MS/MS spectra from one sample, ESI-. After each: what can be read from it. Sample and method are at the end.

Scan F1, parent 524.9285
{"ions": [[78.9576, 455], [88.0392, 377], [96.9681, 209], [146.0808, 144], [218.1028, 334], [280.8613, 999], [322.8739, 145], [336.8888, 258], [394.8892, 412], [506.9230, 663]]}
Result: Likely inorganic or metal-containing ion.

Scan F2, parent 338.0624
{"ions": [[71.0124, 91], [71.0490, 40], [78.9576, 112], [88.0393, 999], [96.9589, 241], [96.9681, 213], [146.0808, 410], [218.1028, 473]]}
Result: Small ions: 146.0808 C6H12NO3-, 88.0393 C3H6NO2-.

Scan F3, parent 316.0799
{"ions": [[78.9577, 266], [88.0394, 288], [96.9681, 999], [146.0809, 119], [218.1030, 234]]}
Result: Tentative composition C9H19NO9P-.
Annotated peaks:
  78.9577 = O3P-
  88.0394 = C3H6NO2-
  96.9681 = H2O4P-
  146.0809 = C6H12NO3-

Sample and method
Source given for the study: Rattus norvegicus
Acquired on: Thermo Q Exactive HF-X Orbitrap
Method: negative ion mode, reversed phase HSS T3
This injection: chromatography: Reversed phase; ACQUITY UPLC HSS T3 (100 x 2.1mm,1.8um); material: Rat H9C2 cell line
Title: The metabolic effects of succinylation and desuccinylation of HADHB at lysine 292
